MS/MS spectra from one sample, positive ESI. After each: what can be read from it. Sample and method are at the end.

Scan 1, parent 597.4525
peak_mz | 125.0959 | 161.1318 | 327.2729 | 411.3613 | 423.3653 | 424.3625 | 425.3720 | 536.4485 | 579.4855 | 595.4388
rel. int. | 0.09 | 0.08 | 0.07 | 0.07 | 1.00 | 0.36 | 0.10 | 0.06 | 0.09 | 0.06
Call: Best ion formula, uncertain: C38H61O5+. This scan alone may not settle the call. Retention time: 8.4 min.

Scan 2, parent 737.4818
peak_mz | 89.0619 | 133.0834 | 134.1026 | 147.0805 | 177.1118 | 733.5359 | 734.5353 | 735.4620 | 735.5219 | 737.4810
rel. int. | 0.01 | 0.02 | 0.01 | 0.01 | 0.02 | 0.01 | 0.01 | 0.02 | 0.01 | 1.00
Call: No confident formula. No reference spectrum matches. Retention time: 6.9 min.

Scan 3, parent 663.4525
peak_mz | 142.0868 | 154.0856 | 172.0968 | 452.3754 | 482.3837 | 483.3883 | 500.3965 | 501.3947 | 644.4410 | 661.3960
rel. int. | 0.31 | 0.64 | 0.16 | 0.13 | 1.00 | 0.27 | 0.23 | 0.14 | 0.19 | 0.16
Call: By mass alone: 172.0968 C8H14NO3+. No confident formula. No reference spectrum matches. Retention time: 6.4 min.

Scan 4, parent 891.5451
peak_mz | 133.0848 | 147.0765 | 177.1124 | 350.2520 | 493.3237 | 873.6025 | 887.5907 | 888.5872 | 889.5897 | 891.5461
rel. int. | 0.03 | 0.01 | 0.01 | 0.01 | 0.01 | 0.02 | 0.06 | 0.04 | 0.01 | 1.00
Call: By mass alone: 147.0765 C5H11N2O3+. No confident formula. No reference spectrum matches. Retention time: 6.9 min.

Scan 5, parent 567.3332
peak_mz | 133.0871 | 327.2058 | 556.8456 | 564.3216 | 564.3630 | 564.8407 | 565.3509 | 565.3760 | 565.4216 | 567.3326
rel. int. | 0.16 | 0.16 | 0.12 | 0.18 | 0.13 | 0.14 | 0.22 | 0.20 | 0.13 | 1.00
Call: No confident formula. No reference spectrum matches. Retention time: 6.7 min.

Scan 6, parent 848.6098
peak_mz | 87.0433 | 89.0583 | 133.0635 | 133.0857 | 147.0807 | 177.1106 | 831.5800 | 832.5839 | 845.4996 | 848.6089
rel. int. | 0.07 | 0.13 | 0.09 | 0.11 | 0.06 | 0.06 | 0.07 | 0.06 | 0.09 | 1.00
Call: Precursor loses NH3 to 831.5800. By mass alone: 133.0857 C6H13O3+, 87.0433 C4H7O2+. Often a marker: 133.0857 (polyethylene glycol unit); isomers are possible. No confident formula. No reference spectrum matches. Retention time: 7.7 min.

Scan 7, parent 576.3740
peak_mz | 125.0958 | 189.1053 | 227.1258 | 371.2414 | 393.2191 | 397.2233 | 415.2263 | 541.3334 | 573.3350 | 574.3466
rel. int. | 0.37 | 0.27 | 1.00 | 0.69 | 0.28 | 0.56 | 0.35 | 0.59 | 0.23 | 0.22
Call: Best ion formula, uncertain: C29H54NO10+. Another ion of the same compound would help confirm this. Retention time: 6.2 min.

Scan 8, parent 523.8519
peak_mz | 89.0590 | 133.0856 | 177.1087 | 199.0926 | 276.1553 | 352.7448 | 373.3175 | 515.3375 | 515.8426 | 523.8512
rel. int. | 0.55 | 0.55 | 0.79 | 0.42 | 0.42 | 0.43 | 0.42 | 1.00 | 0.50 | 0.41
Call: By mass alone: 133.0856 C6H13O3+, 89.0590 C4H9O2+. Often a marker: 133.0856 (polyethylene glycol unit), 89.0590 (polyethylene glycol unit); isomers are possible. No confident formula. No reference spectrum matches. Retention time: 7.7 min.

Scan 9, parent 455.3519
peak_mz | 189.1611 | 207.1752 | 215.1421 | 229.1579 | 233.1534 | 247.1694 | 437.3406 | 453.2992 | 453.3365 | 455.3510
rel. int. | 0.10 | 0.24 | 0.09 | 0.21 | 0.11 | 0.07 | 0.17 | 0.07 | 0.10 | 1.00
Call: The ion is C30H47O3+. This scan alone may not settle the call. Retention time: 6.7 min.

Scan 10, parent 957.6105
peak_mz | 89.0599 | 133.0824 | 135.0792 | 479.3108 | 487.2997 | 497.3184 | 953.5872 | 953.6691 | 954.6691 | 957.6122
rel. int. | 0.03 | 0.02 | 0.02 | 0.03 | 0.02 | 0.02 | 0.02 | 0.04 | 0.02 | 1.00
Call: Possibly a dimer of the ion at 479.3108. By mass alone: 89.0599 C4H9O2+. Often a marker: 89.0599 (polyethylene glycol unit); isomers are possible. No confident formula. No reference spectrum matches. Retention time: 6.8 min.

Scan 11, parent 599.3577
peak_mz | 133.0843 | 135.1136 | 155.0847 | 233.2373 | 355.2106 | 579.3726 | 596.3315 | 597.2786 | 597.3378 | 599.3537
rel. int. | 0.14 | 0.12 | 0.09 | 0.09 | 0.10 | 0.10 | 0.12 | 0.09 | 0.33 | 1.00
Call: By mass alone: 155.0847 C12H11+. No confident formula. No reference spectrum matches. Retention time: 5.7 min.

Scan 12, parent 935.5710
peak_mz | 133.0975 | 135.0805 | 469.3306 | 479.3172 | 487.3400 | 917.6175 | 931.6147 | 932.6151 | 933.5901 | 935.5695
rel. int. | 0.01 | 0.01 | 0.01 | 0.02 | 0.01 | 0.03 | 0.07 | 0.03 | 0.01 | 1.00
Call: By mass alone: 135.0805 C9H11O+. No confident formula. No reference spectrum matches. Retention time: 6.8 min.

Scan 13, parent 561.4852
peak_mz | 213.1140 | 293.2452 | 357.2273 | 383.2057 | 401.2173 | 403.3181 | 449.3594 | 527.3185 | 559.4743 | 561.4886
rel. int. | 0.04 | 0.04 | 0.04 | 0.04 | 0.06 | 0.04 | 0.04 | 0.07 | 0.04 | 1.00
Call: Best ion formula, uncertain: C36H65O4+. This scan alone may not settle the call. Retention time: 6.0 min.

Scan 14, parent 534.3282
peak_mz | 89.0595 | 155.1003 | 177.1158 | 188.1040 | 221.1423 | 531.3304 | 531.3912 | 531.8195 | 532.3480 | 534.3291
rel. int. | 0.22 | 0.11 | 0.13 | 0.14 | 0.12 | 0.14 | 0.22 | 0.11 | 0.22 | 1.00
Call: By mass alone: 89.0595 C4H9O2+. Often a marker: 89.0595 (polyethylene glycol unit); isomers are possible. No confident formula. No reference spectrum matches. Retention time: 6.8 min.

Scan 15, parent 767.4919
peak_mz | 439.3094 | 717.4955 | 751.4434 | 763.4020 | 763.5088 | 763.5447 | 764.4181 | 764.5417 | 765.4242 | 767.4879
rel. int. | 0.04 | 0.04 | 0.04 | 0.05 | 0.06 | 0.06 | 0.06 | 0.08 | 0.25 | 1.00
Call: No confident formula. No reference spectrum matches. Retention time: 6.1 min.

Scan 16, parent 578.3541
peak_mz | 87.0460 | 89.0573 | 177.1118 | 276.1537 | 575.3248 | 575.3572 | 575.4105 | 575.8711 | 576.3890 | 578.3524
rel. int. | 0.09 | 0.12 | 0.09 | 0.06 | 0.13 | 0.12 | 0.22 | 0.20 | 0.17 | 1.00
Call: No confident formula. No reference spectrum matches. Retention time: 6.7 min.

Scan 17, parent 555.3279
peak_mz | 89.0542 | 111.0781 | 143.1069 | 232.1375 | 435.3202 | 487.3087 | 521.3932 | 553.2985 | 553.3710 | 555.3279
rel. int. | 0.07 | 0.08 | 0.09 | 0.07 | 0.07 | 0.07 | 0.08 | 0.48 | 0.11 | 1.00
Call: By mass alone: 143.1069 C8H15O2+. No confident formula. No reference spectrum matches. Retention time: 5.7 min.

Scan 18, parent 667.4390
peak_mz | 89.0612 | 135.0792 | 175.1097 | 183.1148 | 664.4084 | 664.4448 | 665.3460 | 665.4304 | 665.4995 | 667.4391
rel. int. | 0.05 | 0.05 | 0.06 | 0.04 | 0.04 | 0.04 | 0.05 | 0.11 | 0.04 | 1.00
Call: No confident formula. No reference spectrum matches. Retention time: 5.8 min.

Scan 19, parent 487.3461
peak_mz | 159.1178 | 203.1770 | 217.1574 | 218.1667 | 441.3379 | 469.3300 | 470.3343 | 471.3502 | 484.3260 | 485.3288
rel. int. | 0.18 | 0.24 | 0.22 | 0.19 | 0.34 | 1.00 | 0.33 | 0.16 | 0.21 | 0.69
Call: No confident formula. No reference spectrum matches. Retention time: 6.7 min.

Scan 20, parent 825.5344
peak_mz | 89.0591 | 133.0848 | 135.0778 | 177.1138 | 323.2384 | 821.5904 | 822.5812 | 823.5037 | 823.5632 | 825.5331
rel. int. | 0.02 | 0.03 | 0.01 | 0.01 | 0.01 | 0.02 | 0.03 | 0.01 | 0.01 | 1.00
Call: By mass alone: 89.0591 C4H9O2+. Often a marker: 89.0591 (polyethylene glycol unit); isomers are possible. No confident formula. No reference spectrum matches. Retention time: 6.8 min.

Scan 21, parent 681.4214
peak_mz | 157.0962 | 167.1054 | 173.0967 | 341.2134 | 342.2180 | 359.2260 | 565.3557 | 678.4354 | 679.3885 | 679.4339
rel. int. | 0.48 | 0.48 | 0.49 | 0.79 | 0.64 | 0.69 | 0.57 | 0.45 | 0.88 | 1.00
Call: Possibly a dimer of the ion at 341.2134. No confident formula. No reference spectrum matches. Retention time: 5.8 min.

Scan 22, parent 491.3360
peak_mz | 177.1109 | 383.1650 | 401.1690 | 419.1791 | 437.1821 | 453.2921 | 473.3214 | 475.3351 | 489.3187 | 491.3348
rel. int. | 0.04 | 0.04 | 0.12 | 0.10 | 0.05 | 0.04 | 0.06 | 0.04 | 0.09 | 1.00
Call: No confident formula. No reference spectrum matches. Retention time: 5.7 min.

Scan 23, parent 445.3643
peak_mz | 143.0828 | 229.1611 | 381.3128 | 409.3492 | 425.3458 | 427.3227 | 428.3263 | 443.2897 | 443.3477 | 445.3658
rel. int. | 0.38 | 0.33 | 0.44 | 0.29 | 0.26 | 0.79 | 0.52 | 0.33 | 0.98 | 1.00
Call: No confident formula. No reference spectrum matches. Retention time: 7.1 min.

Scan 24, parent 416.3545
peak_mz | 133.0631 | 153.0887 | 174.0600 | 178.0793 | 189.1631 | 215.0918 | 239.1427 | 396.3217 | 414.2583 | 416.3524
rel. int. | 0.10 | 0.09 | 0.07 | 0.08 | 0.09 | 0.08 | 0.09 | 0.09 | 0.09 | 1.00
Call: Best ion formula, uncertain: C27H46NO2+. This scan alone may not settle the call. Retention time: 6.0 min.

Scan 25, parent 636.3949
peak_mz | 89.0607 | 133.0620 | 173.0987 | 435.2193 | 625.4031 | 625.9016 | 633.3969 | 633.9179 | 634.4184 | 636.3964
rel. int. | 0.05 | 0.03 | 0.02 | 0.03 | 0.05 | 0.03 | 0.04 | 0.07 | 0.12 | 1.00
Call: No confident formula. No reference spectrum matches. Retention time: 7.6 min.

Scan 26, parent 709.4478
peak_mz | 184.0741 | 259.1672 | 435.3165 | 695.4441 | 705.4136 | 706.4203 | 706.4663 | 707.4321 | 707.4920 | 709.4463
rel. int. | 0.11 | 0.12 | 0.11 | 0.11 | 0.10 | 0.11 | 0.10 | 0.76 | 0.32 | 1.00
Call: No confident formula. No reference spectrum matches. Retention time: 6.7 min.

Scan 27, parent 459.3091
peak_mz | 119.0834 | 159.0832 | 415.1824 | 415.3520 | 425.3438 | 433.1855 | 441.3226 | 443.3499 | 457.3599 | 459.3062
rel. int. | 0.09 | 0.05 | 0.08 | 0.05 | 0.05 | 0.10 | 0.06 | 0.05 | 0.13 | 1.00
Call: No confident formula. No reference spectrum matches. Retention time: 6.1 min.

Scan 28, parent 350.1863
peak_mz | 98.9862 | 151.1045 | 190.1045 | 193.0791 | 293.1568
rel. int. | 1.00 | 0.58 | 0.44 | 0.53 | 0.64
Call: Best ion formula, uncertain: C14H30NaO8+. What was isolated is the M+1 isotope of that ion. Retention time: 9.1 min.

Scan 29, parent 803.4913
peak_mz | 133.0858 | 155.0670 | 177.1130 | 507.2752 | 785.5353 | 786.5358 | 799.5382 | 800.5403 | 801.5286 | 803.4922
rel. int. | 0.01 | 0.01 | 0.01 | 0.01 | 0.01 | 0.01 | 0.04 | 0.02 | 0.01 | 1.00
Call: By mass alone: 133.0858 C6H13O3+. Often a marker: 133.0858 (polyethylene glycol unit); isomers are possible. No confident formula. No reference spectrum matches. Retention time: 6.9 min.

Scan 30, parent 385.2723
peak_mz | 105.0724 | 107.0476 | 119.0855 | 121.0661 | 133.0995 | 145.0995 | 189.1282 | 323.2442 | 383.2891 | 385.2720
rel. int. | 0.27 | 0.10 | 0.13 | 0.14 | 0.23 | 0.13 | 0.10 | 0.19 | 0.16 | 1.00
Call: By mass alone: 119.0855 C9H11+. No confident formula. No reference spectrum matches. Retention time: 7.0 min.

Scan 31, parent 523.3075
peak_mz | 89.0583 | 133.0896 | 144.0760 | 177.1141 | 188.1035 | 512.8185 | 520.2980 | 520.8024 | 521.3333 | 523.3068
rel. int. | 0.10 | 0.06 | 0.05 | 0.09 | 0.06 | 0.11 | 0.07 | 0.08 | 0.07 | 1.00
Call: By mass alone: 144.0760 C5H10N3O2+. No confident formula. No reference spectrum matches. Retention time: 6.8 min.
